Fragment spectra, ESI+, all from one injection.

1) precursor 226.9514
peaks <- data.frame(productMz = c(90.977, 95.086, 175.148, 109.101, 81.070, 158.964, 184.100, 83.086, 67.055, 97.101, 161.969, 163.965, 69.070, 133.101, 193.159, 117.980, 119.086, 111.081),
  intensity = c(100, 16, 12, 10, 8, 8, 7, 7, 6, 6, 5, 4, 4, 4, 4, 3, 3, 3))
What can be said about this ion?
Likely salt cluster ion: C3HO4F3Na3+. RT = 6.0 min

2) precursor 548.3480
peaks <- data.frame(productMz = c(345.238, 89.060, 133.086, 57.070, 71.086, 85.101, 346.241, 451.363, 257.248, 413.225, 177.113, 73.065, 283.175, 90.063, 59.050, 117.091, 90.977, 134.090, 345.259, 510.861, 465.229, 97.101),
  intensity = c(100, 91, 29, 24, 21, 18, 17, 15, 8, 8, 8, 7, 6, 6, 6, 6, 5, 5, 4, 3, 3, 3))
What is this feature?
Low-mass fragments fit 133.086 C6H13O3+, 117.091 C6H13O2+, 89.060 C4H9O2+, 85.101 C6H13+, 73.065 C4H9O+, 71.086 C5H11+, 59.050 C3H7O+, 57.070 C4H9+. Commonly read as 133.086 (polyethylene glycol unit), 89.060 (polyethylene glycol unit), though other structures fit. RT = 6.0 min

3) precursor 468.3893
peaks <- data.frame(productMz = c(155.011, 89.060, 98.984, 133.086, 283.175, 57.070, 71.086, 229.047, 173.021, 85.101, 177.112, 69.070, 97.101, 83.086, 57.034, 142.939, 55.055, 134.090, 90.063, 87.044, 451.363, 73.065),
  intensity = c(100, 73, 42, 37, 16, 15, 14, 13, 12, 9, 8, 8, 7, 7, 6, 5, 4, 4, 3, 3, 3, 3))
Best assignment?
Ion C24H54NO7+, likely [M+NH4]+ of C24H50O7; structure open. Some main peaks are unassigned, so the spectrum may be mixed. RT = 6.0 min

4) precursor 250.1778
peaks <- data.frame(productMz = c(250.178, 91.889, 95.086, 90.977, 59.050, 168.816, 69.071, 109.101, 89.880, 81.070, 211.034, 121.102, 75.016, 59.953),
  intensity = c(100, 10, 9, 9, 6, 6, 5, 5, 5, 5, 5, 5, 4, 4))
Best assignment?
The ion is C13H25NNaO2+. This ion alone may not settle the call. RT = 6.0 min

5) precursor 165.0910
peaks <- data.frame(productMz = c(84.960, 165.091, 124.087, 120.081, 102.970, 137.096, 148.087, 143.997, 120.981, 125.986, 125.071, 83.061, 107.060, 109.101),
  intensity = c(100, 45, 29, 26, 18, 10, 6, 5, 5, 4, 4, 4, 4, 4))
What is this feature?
Precursor loses CO to 137.096. Low-mass fragments fit 148.087 C8H10N3+, 137.096 C9H13O+, 124.087 C6H10N3+, 120.081 C8H10N+. Commonly read as 120.081 (phenylalanine immonium), though other structures fit. RT = 6.0 min

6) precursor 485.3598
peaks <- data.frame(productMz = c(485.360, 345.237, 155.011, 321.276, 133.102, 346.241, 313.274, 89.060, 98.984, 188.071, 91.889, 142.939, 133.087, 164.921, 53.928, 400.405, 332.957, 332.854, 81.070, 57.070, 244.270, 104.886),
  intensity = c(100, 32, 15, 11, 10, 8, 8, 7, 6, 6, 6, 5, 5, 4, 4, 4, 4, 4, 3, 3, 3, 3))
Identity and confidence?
Ion formula probably C29H50NaO4+. This ion alone may not settle the call. RT = 6.0 min

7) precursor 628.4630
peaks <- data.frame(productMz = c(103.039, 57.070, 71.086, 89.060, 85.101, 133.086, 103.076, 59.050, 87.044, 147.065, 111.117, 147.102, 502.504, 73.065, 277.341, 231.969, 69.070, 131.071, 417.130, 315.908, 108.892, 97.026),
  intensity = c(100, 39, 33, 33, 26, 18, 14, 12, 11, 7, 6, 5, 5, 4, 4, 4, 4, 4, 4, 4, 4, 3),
  ann = c("C4H7O3+", "C4H9+", "C5H11+", "C4H9O2+", "C6H13+", "C6H13O3+", "C5H11O2+", "C3H7O+", "C4H7O2+", "C6H11O4+", "C8H15+", "C7H15O3+", NA, "C4H9O+", NA, NA, NA, NA, NA, NA, NA, NA))
Annotation?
Tentatively CCCCCCCCCCCCCOCCOCCOCCOCCOCCOCCOCCOCCOCC(=O)O or a related isomer (C31H62O11, [M+NH4]+). RT = 6.0 min.
Chance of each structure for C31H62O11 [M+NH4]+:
CCCCCCCCCCCCCOCCOCCOCCOCCOCCOCCOCCOCCOCC(=O)O 57%
something else 43%

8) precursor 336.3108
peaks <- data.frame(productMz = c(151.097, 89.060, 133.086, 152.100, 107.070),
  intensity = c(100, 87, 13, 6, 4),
  ann = c("C6H15O4+", NA, NA, NA, NA))
Which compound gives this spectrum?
Likely Triethylene Glycol Monododecyl Ether, CCCCCCCCCCCCOCCOCCOCCO or a close isomer (C18H38O4, [M+NH4]+). RT = 6.0 min.
Chance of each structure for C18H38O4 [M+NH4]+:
Triethylene Glycol Monododecyl Ether, CCCCCCCCCCCCOCCOCCOCCO 78%
2-[2-(2-dodecan-2-yloxyethoxy)ethoxy]ethanol, CCCCCCCCCCC(C)OCCOCCOCCO 5%
2-[2-(2-dodecan-3-yloxyethoxy)ethoxy]ethanol, CCCCCCCCCC(CC)OCCOCCOCCO 4%
something else 13%
